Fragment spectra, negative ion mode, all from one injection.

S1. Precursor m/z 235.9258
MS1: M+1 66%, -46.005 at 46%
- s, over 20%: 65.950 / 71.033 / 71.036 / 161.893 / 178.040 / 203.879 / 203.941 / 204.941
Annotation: Likely inorganic or metal-containing ion. (p = 0.80). tR 30.3 min. Energy setting: 21.5.

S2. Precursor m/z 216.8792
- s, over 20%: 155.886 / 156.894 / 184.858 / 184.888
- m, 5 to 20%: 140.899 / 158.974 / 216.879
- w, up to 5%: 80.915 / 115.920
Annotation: Likely inorganic or metal-containing ion. (p = 0.80) The spectrum may be mixed. tR 30.3 min. Energy setting: 21.5.

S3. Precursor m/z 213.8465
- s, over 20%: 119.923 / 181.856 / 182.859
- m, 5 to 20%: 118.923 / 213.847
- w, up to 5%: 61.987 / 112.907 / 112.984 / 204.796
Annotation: Likely inorganic or metal-containing ion. (p = 0.80) The spectrum may be mixed. tR 30.3 min. Energy setting: 21.5.

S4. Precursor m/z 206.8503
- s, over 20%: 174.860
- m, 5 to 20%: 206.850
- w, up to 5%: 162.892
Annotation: Likely inorganic or metal-containing ion. (p = 0.80). tR 30.2 min. Energy setting: 21.5.

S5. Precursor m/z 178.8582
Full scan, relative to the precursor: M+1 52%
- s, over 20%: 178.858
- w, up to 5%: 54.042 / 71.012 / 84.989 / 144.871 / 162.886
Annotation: Likely inorganic or metal-containing ion. (p = 0.80). tR 30.2 min. Energy setting: 21.5.

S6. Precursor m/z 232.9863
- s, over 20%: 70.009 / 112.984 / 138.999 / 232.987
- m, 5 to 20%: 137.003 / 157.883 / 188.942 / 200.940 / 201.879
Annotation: Likely inorganic or metal-containing ion. A better scan would help confirm this. (p = 0.78) The spectrum may be mixed. tR 30.3 min. Energy setting: 21.5.

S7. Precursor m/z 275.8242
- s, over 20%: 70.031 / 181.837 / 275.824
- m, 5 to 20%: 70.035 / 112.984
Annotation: Likely inorganic or metal-containing ion. A better scan would help confirm this. (p = 0.78). tR 30.3 min. Energy setting: 21.5.

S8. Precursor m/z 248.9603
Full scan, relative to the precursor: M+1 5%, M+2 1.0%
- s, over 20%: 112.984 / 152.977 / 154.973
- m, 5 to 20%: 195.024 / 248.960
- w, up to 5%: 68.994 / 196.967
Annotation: Likely inorganic or metal-containing ion. (p = 0.80). tR 30.3 min. Energy setting: 21.5.

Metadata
Sample origin: Solanum lycopersicum
Mass spectrometer: Thermo Q Exactive Plus Orbitrap
Material: roots
Extract: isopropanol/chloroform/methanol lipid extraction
Strain: Moneymaker
Treatment: control (no waterlogging)
Method: C30 reversed phase, negative mode
Data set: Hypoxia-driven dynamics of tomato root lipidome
